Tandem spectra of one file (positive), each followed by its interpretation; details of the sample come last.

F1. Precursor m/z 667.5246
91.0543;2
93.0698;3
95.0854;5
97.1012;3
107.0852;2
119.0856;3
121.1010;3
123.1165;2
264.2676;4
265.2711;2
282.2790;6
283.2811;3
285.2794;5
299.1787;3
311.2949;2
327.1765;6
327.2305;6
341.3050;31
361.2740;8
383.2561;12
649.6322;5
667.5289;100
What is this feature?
Ion formula probably C41H72NaO5+. Observed at 3715 s.
Peak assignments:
- 91.0543: C7H7+
- 93.0698: C7H9+
- 95.0854: C7H11+
- 97.1012: C7H13+
- 107.0852: C8H11+
- 119.0856: C9H11+
- 121.1010: C9H13+
- 123.1165: C9H15+
- 285.2794: C18H37O2+
- 311.2949: C20H39O2+
- 327.2305: C20H32NaO2+
- 341.3050: C21H41O3+
- 361.2740: C23H37O3+
- 383.2561: C23H36NaO3+
- 667.5289: C41H72NaO5+ precursor

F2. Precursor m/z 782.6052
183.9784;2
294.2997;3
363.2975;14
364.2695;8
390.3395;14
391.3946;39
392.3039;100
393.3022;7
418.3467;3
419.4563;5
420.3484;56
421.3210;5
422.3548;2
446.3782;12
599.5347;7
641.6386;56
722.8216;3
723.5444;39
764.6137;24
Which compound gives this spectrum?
Ion formula probably C45H85NO7P+. A better scan would help confirm this. Observed at 3724 s.
Peak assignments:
- 391.3946: C27H51O+
- 420.3484: C26H46NO3+

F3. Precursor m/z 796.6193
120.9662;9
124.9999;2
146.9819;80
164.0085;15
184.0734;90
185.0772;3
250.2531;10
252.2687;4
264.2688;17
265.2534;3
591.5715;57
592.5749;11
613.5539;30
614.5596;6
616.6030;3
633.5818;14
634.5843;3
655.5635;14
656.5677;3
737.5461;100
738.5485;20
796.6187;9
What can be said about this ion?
Ion formula probably C44H88NNaO7P+. Observed at 3724 s.
Peak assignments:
- 146.9819: C2H5NaO4P+
- 164.0085: C2H8NNaO4P+
- 250.2531: C17H32N+
- 264.2688: C18H34N+
- 737.5461: C41H79NaO7P+ (loss of C3H9N)
- 796.6187: C44H88NNaO7P+ precursor

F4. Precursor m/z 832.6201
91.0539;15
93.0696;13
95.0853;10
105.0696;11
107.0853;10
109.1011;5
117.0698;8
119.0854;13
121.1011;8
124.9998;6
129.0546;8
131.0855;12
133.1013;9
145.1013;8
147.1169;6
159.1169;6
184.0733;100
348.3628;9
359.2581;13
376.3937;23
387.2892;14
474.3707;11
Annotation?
Ion formula probably C49H87NO7P+. Observed at 3726 s.
Peak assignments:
- 91.0539: C7H7+
- 93.0696: C7H9+
- 95.0853: C7H11+
- 105.0696: C8H9+
- 107.0853: C8H11+
- 109.1011: C8H13+
- 117.0698: C9H9+
- 119.0854: C9H11+
- 121.1011: C9H13+
- 124.9998: C2H6O4P+
- 129.0546: C6H9O3+
- 131.0855: C10H11+
- 133.1013: C10H13+
- 145.1013: C11H13+
- 147.1169: C11H15+
- 159.1169: C12H15+
- 184.0733: C5H15NO4P+
- 348.3628: C24H46N+
- 359.2581: C23H35O3+
- 376.3937: C26H50N+
- 387.2892: C25H39O3+
- 474.3707: C26H53NO4P+

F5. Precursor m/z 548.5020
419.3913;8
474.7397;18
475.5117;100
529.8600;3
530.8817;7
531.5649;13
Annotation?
Reads as inorganic or metal-containing ion. Observed at 3736 s.

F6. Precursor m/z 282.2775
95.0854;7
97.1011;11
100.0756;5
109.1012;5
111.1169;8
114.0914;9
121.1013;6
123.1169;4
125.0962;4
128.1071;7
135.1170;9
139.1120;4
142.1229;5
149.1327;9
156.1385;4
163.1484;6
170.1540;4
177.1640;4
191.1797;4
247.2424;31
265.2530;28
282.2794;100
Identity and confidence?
A weak lead: FA 18:1 amide, C18H35NO, [M+H]+. Observed at 3743 s.
Peak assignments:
- 95.0854: C7H11+
- 97.1011: C7H13+
- 100.0756: C5H10NO+
- 109.1012: C8H13+
- 111.1169: C8H15+
- 114.0914: C6H12NO+
- 121.1013: C9H13+
- 123.1169: C9H15+
- 125.0962: C8H13O+
- 128.1071: C7H14NO+
- 135.1170: C10H15+
- 139.1120: C9H15O+
- 142.1229: C8H16NO+
- 149.1327: C11H17+
- 156.1385: C9H18NO+
- 170.1540: C10H20NO+
- 247.2424: C18H31+ (loss of H2O + NH3)
- 265.2530: C18H33O+ (loss of NH3)
- 282.2794: C18H36NO+ precursor

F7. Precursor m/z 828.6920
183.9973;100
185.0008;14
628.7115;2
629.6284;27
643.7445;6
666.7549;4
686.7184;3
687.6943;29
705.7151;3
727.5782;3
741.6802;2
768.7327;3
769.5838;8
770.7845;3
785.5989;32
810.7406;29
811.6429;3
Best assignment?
Ion formula probably C48H94NO9+. A better scan would help confirm this. Much of the strong signal is not assigned to this ion. Observed at 3761 s.

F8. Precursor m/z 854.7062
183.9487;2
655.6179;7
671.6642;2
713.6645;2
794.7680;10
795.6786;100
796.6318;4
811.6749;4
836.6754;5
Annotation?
Ion formula probably C47H98N3NaO6P+. Another ion of the same compound would help confirm this. Observed at 3762 s.

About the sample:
Organism or sample type: Homo sapiens
Acquired on: LTQ Orbitrap Velos
Preparation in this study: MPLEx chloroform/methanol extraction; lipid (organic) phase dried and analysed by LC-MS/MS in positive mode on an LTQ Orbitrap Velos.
Method: lipidomics, positive mode
Treatment: icMERS-CoV infection
Time: 3 hours
Material: Calu-3 2B4 cells
Study: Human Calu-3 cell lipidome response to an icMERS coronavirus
